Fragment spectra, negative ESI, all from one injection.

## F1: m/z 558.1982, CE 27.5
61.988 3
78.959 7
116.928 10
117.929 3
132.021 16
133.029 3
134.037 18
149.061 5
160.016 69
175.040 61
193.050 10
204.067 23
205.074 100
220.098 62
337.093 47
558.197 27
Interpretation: Tentative formulas, best first: C28H32NO11- 0.88. If right, neutral C28H33NO11, [M-H]-. Assuming C28H32NO11-: fragments: 337.093 C16H17O8-, 220.098 C12H14NO3-, 204.067 C11H10NO3-, 193.050 C10H9O4-, 175.040 C10H7O3-, 149.061 C9H9O2-.

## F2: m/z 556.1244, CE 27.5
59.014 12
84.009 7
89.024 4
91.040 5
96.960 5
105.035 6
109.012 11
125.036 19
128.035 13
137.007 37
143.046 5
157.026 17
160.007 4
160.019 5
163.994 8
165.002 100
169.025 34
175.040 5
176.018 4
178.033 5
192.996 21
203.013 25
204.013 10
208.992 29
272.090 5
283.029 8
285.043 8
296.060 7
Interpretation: Small ions: 169.025 C6H5N2O4-, 128.035 C5H6NO3-, 125.036 C5H5N2O2-, 84.009 C3H2NO2-, 59.014 C2H3O2-.

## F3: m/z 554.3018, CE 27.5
78.959 20
168.043 4
224.070 7
279.233 100 C18H31O2-
504.310 61
Interpretation: Probably LPC 18:2, C26H50NO7P, as [M+Cl]-.

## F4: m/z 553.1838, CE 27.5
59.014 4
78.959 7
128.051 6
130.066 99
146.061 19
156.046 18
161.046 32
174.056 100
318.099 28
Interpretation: Small ions: 161.046 C6H9O5-, 130.066 C9H8N-, 128.051 C9H6N-. Commonly read as 161.046 (hexose fragment), though other structures fit.

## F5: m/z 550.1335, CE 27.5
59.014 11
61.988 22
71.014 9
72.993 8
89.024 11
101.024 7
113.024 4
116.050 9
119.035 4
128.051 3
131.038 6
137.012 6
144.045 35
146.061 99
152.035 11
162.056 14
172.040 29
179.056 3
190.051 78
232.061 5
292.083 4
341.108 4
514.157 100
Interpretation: Tentative formulas, best first: C22H29ClNO13- 0.15. Precursor loses HCl to 514.157. Small ions: 116.050 C8H6N-, 101.024 C4H5O3-, 89.024 C3H5O3-, 72.993 C2HO3-, 71.014 C3H3O2-, 59.014 C2H3O2-.

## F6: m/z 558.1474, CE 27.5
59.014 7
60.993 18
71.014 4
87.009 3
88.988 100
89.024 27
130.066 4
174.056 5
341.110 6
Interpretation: Tentative formulas, best first: C23H28NO15- 0.72; C24H32NO10S2- 0.18. If right, neutral C23H29NO15, [M-H]-. Assuming C23H28NO15-: assigned ions: 174.056 C10H8NO2-, 130.066 C9H8N-, 89.024 C3H5O3-, 88.988 C2HO4-, 71.014 C3H3O2-, 60.993 CHO3-, 59.014 C2H3O2-.

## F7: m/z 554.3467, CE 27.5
59.014 19 C2H3O2-
78.959 17 O3P-
152.995 3
224.069 8 C7H15NO5P-
255.233 100 C16H31O2-
480.310 61 C23H47NO7P- (C3H6O2 lost)
Interpretation: Probably LPC 16:0, C24H50NO7P, as [M+CH3COO]-.

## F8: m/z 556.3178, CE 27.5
78.959 19
152.996 3
224.069 8
281.249 100 C18H33O2-
506.325 59
Interpretation: Tentatively the lipid LPC 18:1 (C26H52NO7P, [M+Cl]-).

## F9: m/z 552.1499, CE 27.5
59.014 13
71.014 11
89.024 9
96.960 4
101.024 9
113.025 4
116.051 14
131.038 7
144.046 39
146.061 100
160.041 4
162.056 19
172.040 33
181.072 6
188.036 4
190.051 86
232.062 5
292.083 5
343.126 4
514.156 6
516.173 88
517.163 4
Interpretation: Precursor loses HCl to 516.173. Small ions: 116.051 C8H6N-, 101.024 C4H5O3-, 89.024 C3H5O3-, 71.014 C3H3O2-, 59.014 C2H3O2-.

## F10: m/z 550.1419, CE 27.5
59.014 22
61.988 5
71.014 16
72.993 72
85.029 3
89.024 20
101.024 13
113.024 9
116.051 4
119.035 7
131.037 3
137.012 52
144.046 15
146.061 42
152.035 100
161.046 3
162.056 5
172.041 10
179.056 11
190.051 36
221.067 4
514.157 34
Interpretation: Tentative formulas, best first: C21H28NO16- 0.75. Assuming C21H28NO16-: peaks explained: 221.067 C8H13O7-, 190.051 C10H8NO3-, 179.056 C6H11O6-, 172.041 C10H6NO2-, 162.056 C9H8NO2-, 152.035 C7H6NO3-, 146.061 C9H8NO-, 144.046 C9H6NO-, 119.035 C4H7O4-, 113.024 C5H5O3-, 101.024 C4H5O3-, 89.024 C3H5O3-, 72.993 C2HO3-, 71.014 C3H3O2-, 59.014 C2H3O2-.

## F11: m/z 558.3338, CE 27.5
78.959 20
152.996 4
224.070 9
283.264 100 C18H35O2-
508.341 55
Interpretation: Probably LPC 18:0, C26H54NO7P, as [M+Cl]-.

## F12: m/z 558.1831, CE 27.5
59.014 89 C2H3O2-
71.014 63 C3H3O2-
73.029 7 C3H5O2-
83.014 6 C4H3O2-
85.029 23 C4H5O2-
87.008 9 C3H3O3-
89.024 74 C3H5O3-
95.014 6 C5H3O2-
97.030 8 C5H5O2-
101.024 52 C4H5O3-
113.024 25 C5H5O3-
119.035 14 C4H7O4-
125.024 27 C6H5O3-
130.066 86 C9H8N-
133.029 6 C8H5O2-
143.035 19 C6H7O4-
146.061 7 C9H8NO-
161.046 50 C6H9O5-
169.014 11 C7H5O5-
174.056 45 C10H8NO2-
179.056 22 C6H11O6-
184.037 7
192.996 6
203.056 6 C8H11O6-
216.067 7 C12H10NO3-
323.099 45 C12H19O10-
341.109 100 C12H21O11-
498.162 36 C22H28NO12- (C2H4O2 lost)
Interpretation: [M+CH3COO]- of C22H29NO12; a weak lead is O=C(Cc1c[nH]c2ccccc12)OC1C(O)C(O)C(O)C(OC2OC(CO)C(O)C(O)C2O)C1O or something close to it.
Ranked candidates for C22H29NO12 [M+CH3COO]-: 24% O=C(Cc1c[nH]c2ccccc12)OCC1OC(OC2(CO)OC(CO)C(O)C2O)C(O)C(O)C1O; 8% O=C(Cc1c[nH]c2ccccc12)OC1C(O)C(O)C(O)C(OC2OC(CO)C(O)C(O)C2O)C1O; 68% none of these

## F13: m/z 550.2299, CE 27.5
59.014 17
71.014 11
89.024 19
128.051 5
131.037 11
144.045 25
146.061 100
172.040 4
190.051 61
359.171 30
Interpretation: Tentative formulas, best first: C27H36NO11- 0.83; C28H40NO6S2- 0.11. Assuming C27H36NO11-: fragment formulas: 359.171 C17H27O8-, 190.051 C10H8NO3-, 146.061 C9H8NO-, 144.045 C9H6NO-, 128.051 C9H6N-, 89.024 C3H5O3-, 71.014 C3H3O2-, 59.014 C2H3O2-.

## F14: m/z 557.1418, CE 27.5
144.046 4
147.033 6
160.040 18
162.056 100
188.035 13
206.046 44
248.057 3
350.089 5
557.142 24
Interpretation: Tentative formulas, best first: C26H25N2O12- 0.29.

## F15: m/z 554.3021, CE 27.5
78.959 5
80.965 6
279.233 100 C18H31O2-
280.237 3
504.310 34
Interpretation: Probably LPC 18:2, C26H50NO7P, as [M+Cl]-.

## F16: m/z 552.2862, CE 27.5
78.959 8
277.217 100 C18H29O2-
502.295 38
Interpretation: Tentatively the lipid LPC 18:3 (C26H48NO7P, [M+Cl]-).

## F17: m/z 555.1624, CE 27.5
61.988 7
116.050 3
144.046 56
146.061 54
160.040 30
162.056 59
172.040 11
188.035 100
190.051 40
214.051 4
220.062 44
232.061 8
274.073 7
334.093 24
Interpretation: Tentative formulas, best first: C27H27N2O11- 0.16.

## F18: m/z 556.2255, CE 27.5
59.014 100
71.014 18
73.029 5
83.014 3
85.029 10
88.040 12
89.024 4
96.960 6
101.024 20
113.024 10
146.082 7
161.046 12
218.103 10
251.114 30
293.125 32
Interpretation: Tentative formulas, best first: C22H38NO15- 0.80. If right, neutral C21H37NO13, [M+HCOO]-. Assuming C22H38NO15-: main product ions: 293.125 C12H21O8-, 251.114 C10H19O7-, 218.103 C9H16NO5-, 161.046 C6H9O5-, 146.082 C6H12NO3-, 113.024 C5H5O3-, 101.024 C4H5O3-, 89.024 C3H5O3-, 88.040 C3H6NO2-, 85.029 C4H5O2-, 73.029 C3H5O2-, 71.014 C3H3O2-, 59.014 C2H3O2-.

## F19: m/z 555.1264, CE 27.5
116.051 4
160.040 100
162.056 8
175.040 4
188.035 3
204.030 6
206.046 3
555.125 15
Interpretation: Tentative formulas, best first: C26H23N2O12- 0.14.

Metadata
Organism listed for the study: Zea mays
Acquired on: Q Exactive
Title: Reference metabolome of Zea mays, several tissues, redundant spectra removed
